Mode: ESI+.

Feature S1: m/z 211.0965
m=105.034;h=100(C7H5O+ benzoyl) m=149.060;h=45(C9H9O2+ from *CCOC(=O)c1ccccc1) m=95.049;h=11(C6H7O+ loss of C5H8O3) m=106.037;h=8 m=77.037;h=4 m=150.063;h=3
m=105.000;h=2 m=84.961;h=1 m=105.073;h=1 m=135.081;h=1 m=197.014;h=1 m=96.052;h=1
m=107.085;h=1
Interpretation: [M+H]+ of C11H14O4, probably 2-(2-Hydroxyethoxy)ethyl benzoate, O=C(OCCOCCO)c1ccccc1. (p = 0.75). Retention 4.2 min.
Chance of each structure for C11H14O4 [M+H]+: 0.75 2-(2-Hydroxyethoxy)ethyl benzoate, O=C(OCCOCCO)c1ccccc1; 0.25 none of these

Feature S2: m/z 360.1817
m=163.075;h=100(C10H11O2+ loss of C10H15NO3) m=105.034;h=78(C7H5O+) m=164.078;h=11 m=106.038;h=10 m=247.086;h=9 m=265.096;h=4
m=155.107;h=4 m=81.072;h=3 m=229.077;h=3 m=107.082;h=3 m=215.021;h=3 m=95.086;h=3
m=201.095;h=3 m=153.091;h=3 m=97.101;h=3 m=285.068;h=3 m=111.082;h=3 m=121.102;h=3
m=197.015;h=2 m=272.075;h=2 m=137.096;h=2 m=143.106;h=2 m=147.119;h=2 m=105.070;h=2
m=133.101;h=2 m=277.093;h=2 m=109.101;h=2 m=151.041;h=2
Interpretation: [M+NH4]+ of C20H22O5; best candidate, uncertain: Di(propylene glycol) dibenzoate, CC(COCC(C)OC(=O)c1ccccc1)OC(=O)c1ccccc1. (p = 0.61). Retention 4.2 min.
Chance of each structure for C20H22O5 [M+NH4]+: 0.61 Di(propylene glycol) dibenzoate, CC(COCC(C)OC(=O)c1ccccc1)OC(=O)c1ccccc1; 0.14 2-(2-benzoyloxypropoxy)propyl benzoate, CC(COC(=O)c1ccccc1)OCC(C)OC(=O)c1ccccc1; 0.06 2-(1-benzoyloxypropan-2-yloxy)propyl benzoate, CC(COC(=O)c1ccccc1)OC(C)COC(=O)c1ccccc1; 0.04 3-(3-benzoyloxypropoxy)propyl benzoate, O=C(OCCCOCCCOC(=O)c1ccccc1)c1ccccc1; 0.15 none of these

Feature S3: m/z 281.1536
m=211.076;h=100(C14H11O2+ loss of C5H10) m=197.060;h=31(C13H9O2+ loss of C6H12) m=225.092;h=30(C15H13O2+ loss of C4H8) m=183.080;h=19(C13H11O+ loss of C6H10O) m=212.078;h=14 m=199.077;h=13(C13H11O2+ loss of C6H10)
m=165.071;h=13(C13H9+ loss of C6H12O2) m=193.066;h=11(C14H9O+ loss of C5H12O) m=105.033;h=10(C7H5O+ loss of C12H16O) m=210.066;h=10 m=281.157;h=9 m=207.080;h=9(C15H11O+ loss of C4H10O)
m=215.020;h=8 m=198.066;h=8 m=195.080;h=7(C14H11O+ loss of C5H10O) m=181.065;h=7(C13H9O+ loss of C6H12O) m=239.106;h=5(C16H15O2+ loss of C3H6) m=263.211;h=5
m=279.155;h=5 m=179.001;h=5 m=197.013;h=5 m=226.095;h=5 m=213.091;h=4(C14H13O2+ loss of C5H8) m=208.085;h=4
m=105.070;h=4(C8H9+ loss of C11H12O2) m=182.071;h=4 m=125.095;h=4 m=153.070;h=3
Interpretation: Ion C19H21O2+, likely [M+H]+ of C19H20O2; structure open. (p = 0.76). Retention 4.3 min.

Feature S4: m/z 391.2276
m=157.088;h=100(C8H13O3+) m=217.143;h=96(C11H21O4+ loss of C8H14O4) m=231.122;h=94(C11H19O5+ loss of C8H16O3) m=111.080;h=88(C7H11O+) m=373.220;h=79(C19H33O7+ loss of H2O) m=83.086;h=76(C6H11+)
m=213.110;h=74(C11H17O4+ loss of C8H18O4) m=139.075;h=71(C8H11O2+) m=389.194;h=71 m=203.128;h=69(C10H19O4+ loss of C9H16O4) m=175.096;h=69(C8H15O4+) m=125.097;h=67(C8H13O+)
m=245.139;h=61(C12H21O5+ loss of C7H14O3) m=189.114;h=58(C9H17O4+) m=97.101;h=53(C7H13+) m=227.129;h=53(C12H19O4+ loss of C7H16O4) m=355.208;h=39 m=107.085;h=29(C8H11+)
m=215.023;h=27 m=374.229;h=22 m=135.081;h=22(C9H11O+) m=158.090;h=22 m=171.099;h=20 m=129.090;h=19(C7H13O2+)
m=143.106;h=19(C8H15O2+) m=149.097;h=17(C10H13O+) m=93.070;h=17(C7H9+) m=95.085;h=16(C7H11+)
Interpretation: Tentative composition C19H35O8+. Retention 4.4 min.

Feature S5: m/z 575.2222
m=337.104;h=100(C18H18NaO5+) m=365.135;h=59(C20H22NaO5+) m=261.108;h=37(C13H18NaO4+) m=338.107;h=24 m=366.139;h=14 m=367.181;h=10
m=385.192;h=7 m=233.075;h=6 m=262.114;h=5 m=269.104;h=3 m=149.059;h=3 m=339.108;h=3
m=263.119;h=2 m=147.074;h=2 m=287.113;h=2 m=265.139;h=2 m=335.182;h=2 m=125.097;h=2
m=285.066;h=2 m=573.307;h=2 m=387.198;h=2 m=388.217;h=2 m=338.064;h=2 m=227.125;h=2
m=248.122;h=2 m=381.045;h=2 m=297.121;h=2 m=369.185;h=1
Interpretation: Tentative composition C31H36NaO9+. (p = 0.60). Retention 4.5 min.

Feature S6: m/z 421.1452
m=421.145;h=100(C19H26NaO9+ (precursor)) m=419.239;h=12 m=269.175;h=5 m=229.144;h=2 m=81.070;h=2(C6H9+) m=109.102;h=2(C8H13+)
m=149.132;h=2 m=151.110;h=2 m=333.097;h=2 m=95.086;h=2(C7H11+) m=155.106;h=2 m=229.068;h=2(C8H14NaO6+ loss of C11H12O3)
m=247.084;h=2(C10H15O7+ loss of C9H11NaO2) m=277.216;h=2 m=195.137;h=1 m=111.081;h=1(C7H11O+) m=105.034;h=1(C7H5O+) m=97.102;h=1(C7H13+)
m=173.117;h=1(C9H17O3+) m=270.175;h=1 m=149.059;h=1 m=125.096;h=1 m=269.103;h=1 m=267.051;h=1
m=180.987;h=1 m=335.175;h=1 m=135.080;h=1 m=177.127;h=1
Interpretation: Tentative composition C19H26NaO9+. A better scan would help confirm this. (p = 0.72). Retention 4.5 min.

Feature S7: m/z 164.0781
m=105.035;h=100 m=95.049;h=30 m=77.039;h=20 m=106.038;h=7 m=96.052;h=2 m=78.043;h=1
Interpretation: Ion formula C10H11O2+; adduct and structure open. The selected precursor is its M+1 isotope peak. (p = 0.94). Retention 4.5 min.

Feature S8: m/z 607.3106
m=387.203;h=100(C20H27N4O4+) m=369.193;h=35 m=388.206;h=22 m=366.134;h=17 m=365.134;h=14(C17H21N2O7+) m=261.109;h=10(C10H17N2O6+)
m=351.181;h=9 m=287.116;h=8 m=367.132;h=7(C20H19N2O5+) m=370.197;h=7 m=607.308;h=6(C33H43N4O7+ (precursor)) m=247.085;h=5
m=389.203;h=5 m=277.215;h=4 m=269.102;h=4 m=262.109;h=4 m=267.156;h=4 m=367.207;h=4
m=295.224;h=4 m=353.228;h=3 m=605.326;h=2 m=151.111;h=2 m=337.103;h=2 m=229.073;h=2
m=288.119;h=2 m=163.114;h=1 m=259.205;h=1 m=352.185;h=1
Interpretation: Tentative composition C33H43N4O7+. A better scan would help confirm this. (p = 0.69). Retention 4.7 min.

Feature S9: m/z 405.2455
m=125.096;h=100(C8H13O+) m=245.137;h=73(C12H21O5+ loss of C8H16O3) m=189.111;h=68(C9H17O4+) m=217.143;h=61(C11H21O4+ loss of C9H16O4) m=227.126;h=57(C12H19O4+ loss of C8H18O4) m=97.100;h=48(C7H13+)
m=171.101;h=41(C9H15O3+) m=387.235;h=36(C20H35O7+ loss of H2O) m=107.085;h=24(C8H11+) m=153.090;h=22(C9H13O2+) m=83.086;h=16(C6H11+) m=143.107;h=14(C8H15O2+)
m=369.226;h=10(C20H33O6+ loss of 2 H2O) m=126.099;h=9 m=246.139;h=8 m=135.079;h=8(C9H11O+) m=388.239;h=8 m=218.146;h=7
m=199.135;h=5(C11H19O3+) m=149.059;h=5(C9H9O2+) m=277.178;h=5(C17H25O3+ loss of C3H12O5) m=81.069;h=5(C6H9+) m=105.033;h=5(C7H5O+) m=190.111;h=4
m=295.188;h=4(C17H27O4+ loss of C3H10O4) m=109.101;h=4(C8H13+) m=98.102;h=4 m=95.085;h=4
Interpretation: Tentative composition C20H37O8+. Retention 4.7 min.

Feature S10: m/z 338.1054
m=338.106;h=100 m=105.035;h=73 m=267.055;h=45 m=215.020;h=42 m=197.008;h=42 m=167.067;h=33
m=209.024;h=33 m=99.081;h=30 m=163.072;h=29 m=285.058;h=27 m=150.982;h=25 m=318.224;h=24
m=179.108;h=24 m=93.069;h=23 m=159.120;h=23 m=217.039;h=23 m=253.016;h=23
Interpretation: Tentative composition C18H18NaO5+. The selected precursor is its M+1 isotope peak. Retention 4.7 min.

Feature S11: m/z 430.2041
m=149.059;h=100(C9H9O2+) m=235.132;h=46(C14H19O3+ loss of C6H13NO6) m=175.111;h=26(C12H15O+) m=105.033;h=19(C7H5O+) m=227.127;h=15(C12H19O4+) m=245.137;h=12(C12H21O5+ loss of C8H11NO4)
m=150.061;h=12 m=133.101;h=9(C10H13+) m=236.137;h=8 m=189.112;h=7(C9H17O4+) m=125.097;h=6(C8H13O+) m=225.110;h=6(C12H17O4+)
m=147.079;h=5(C10H11O+) m=131.084;h=5 m=115.040;h=5(C5H7O3+) m=193.085;h=5(C11H13O3+) m=215.023;h=4 m=159.066;h=4(C7H11O4+)
m=427.255;h=4 m=157.100;h=4(C12H13+) m=163.075;h=4 m=247.116;h=4 m=233.077;h=4 m=113.058;h=4
m=147.118;h=4 m=123.078;h=4 m=175.085;h=3 m=285.064;h=3
Interpretation: Ion C20H32NO9+, likely [M+NH4]+ of C20H28O9; structure open. (p = 0.89). Retention 4.8 min.

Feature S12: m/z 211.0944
m=105.033;h=100(C7H5O+ benzoyl) m=149.059;h=48(C9H9O2+ from *CCOC(=O)c1ccccc1) m=169.074;h=15 m=95.048;h=13(C6H7O+ loss of C5H8O3) m=193.074;h=11 m=106.036;h=8
m=77.039;h=6(C6H5+ phenyl) m=150.061;h=4 m=167.060;h=3 m=105.005;h=2 m=81.072;h=2 m=205.035;h=2
Interpretation: [M+H]+ of C11H14O4, probably 2-(2-Hydroxyethoxy)ethyl benzoate, O=C(OCCOCCO)c1ccccc1. (p = 0.73). Retention 4.8 min.
Chance of each structure for C11H14O4 [M+H]+: 0.73 2-(2-Hydroxyethoxy)ethyl benzoate, O=C(OCCOCCO)c1ccccc1; 0.27 none of these

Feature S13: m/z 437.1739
m=435.158;h=100 m=246.140;h=73 m=245.138;h=71 m=227.126;h=67 m=235.131;h=64(C12H20NaO3+) m=125.095;h=62
m=228.128;h=62 m=189.110;h=61(C9H17O4+) m=190.114;h=48 m=435.267;h=48 m=126.099;h=43 m=377.151;h=39
m=435.233;h=37 m=175.109;h=35(C10H16NaO+) m=97.100;h=30(C7H13+) m=171.101;h=26 m=437.179;h=20(C20H30NaO9+ (precursor)) m=247.142;h=20
m=172.103;h=19 m=317.133;h=17 m=98.104;h=15 m=398.224;h=15 m=107.084;h=14 m=416.230;h=14
m=133.102;h=12(C10H13+) m=229.130;h=12 m=378.155;h=10 m=83.087;h=9(C6H11+)
Interpretation: Tentative composition C20H30NaO9+. A better scan would help confirm this. (p = 0.66). Retention 4.8 min.

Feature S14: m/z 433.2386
m=245.137;h=100(C12H21O5+ loss of C9H16O4) m=227.126;h=92(C12H19O4+) m=189.110;h=61(C9H17O4+) m=125.095;h=61(C8H13O+) m=171.100;h=32 m=97.101;h=28(C7H13+)
m=228.130;h=12 m=397.219;h=11(C21H33O7+ loss of 2 H2O) m=246.140;h=11 m=415.229;h=10 m=153.090;h=10(C9H13O2+) m=107.084;h=8(C8H11+)
m=83.086;h=6(C6H11+) m=143.106;h=6(C8H15O2+) m=126.099;h=5 m=135.079;h=5(C9H11O+) m=190.113;h=4 m=98.104;h=4
m=172.105;h=3 m=235.132;h=3 m=398.226;h=2 m=79.054;h=2 m=229.132;h=2 m=109.102;h=2
m=416.230;h=2 m=136.084;h=2 m=67.053;h=2 m=149.059;h=2
Interpretation: Tentative composition C21H37O9+. Retention 4.8 min.

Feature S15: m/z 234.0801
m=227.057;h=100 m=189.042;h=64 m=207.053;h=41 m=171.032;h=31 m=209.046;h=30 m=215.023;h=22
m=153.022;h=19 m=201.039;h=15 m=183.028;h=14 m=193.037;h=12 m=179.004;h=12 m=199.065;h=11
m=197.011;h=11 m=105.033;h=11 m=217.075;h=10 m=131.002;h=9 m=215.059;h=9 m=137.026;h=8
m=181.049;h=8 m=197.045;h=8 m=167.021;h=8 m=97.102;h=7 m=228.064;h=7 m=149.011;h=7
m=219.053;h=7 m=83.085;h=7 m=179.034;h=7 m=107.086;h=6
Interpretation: Likely metal adduct ion. (p = 0.67). Retention 4.9 min.

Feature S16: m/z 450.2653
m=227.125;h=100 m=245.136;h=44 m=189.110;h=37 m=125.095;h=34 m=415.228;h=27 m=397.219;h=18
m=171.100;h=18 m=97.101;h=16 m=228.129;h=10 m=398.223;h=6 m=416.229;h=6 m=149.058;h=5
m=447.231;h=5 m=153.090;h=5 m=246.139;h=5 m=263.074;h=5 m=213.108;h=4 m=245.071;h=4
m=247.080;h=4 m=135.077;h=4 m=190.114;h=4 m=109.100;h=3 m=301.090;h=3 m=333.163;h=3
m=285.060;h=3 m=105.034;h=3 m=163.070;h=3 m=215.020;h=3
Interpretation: Ion formula C21H40NO9+; adduct and structure open. Retention 4.9 min.

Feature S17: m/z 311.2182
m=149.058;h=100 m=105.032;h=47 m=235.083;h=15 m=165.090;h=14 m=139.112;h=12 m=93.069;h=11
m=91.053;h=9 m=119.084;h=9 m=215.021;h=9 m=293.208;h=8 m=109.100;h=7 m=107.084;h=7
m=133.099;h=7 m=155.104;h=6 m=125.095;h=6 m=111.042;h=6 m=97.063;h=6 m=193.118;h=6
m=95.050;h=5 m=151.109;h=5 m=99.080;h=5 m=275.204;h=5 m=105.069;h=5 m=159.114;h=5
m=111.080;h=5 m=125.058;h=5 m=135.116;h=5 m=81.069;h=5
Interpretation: Ion C18H31O4+, likely [M+H]+ of C18H30O4; structure open. Much of the strong signal is not assigned to this ion. Retention 5.0 min.

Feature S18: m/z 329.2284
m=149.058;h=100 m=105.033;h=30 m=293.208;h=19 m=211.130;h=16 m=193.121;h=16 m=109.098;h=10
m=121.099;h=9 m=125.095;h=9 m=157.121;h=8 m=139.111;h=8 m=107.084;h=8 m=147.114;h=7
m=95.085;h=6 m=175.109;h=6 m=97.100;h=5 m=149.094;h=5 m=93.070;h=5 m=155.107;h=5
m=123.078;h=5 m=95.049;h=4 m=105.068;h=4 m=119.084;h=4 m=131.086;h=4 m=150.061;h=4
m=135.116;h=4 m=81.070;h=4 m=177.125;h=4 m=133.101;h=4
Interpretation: Ion formula C18H33O5+; adduct and structure open. This ion alone may not settle the call. Much of the strong signal is not assigned to this ion. Retention 5.0 min.

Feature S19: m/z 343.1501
m=105.033;h=100(C7H5O+) m=163.074;h=99 m=285.098;h=10 m=149.058;h=10(C9H9O2+ loss of C11H14O3) m=164.079;h=10 m=106.036;h=8
m=211.130;h=6 m=179.072;h=6(C10H11O3+ loss of C10H12O2) m=193.120;h=5 m=247.085;h=5 m=293.208;h=4 m=131.083;h=4
m=149.096;h=4(C10H13O+ loss of C10H10O4) m=123.077;h=4 m=287.109;h=3 m=91.053;h=3 m=215.020;h=3 m=109.065;h=3
m=125.095;h=3 m=135.040;h=3 m=153.091;h=3 m=135.076;h=3 m=95.050;h=3 m=191.103;h=3
m=151.107;h=3 m=197.009;h=3 m=109.101;h=3 m=267.081;h=3
Interpretation: Tentatively Di(propylene glycol) dibenzoate, CC(COCC(C)OC(=O)c1ccccc1)OC(=O)c1ccccc1 or a related isomer (C20H22O5, [M+H]+). A better scan would help confirm this. (p = 0.69). Retention 5.0 min.
Chance of each structure for C20H22O5 [M+H]+: 0.40 Di(propylene glycol) dibenzoate, CC(COCC(C)OC(=O)c1ccccc1)OC(=O)c1ccccc1; 0.03 3-(2-benzoyloxypropoxy)propyl benzoate, CC(COCCCOC(=O)c1ccccc1)OC(=O)c1ccccc1; 0.03 2-(2-benzoyloxypropoxy)propyl benzoate, CC(COC(=O)c1ccccc1)OCC(C)OC(=O)c1ccccc1; 0.54 none of these

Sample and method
Sample origin: Homo sapiens
MS platform: maXis
Preparation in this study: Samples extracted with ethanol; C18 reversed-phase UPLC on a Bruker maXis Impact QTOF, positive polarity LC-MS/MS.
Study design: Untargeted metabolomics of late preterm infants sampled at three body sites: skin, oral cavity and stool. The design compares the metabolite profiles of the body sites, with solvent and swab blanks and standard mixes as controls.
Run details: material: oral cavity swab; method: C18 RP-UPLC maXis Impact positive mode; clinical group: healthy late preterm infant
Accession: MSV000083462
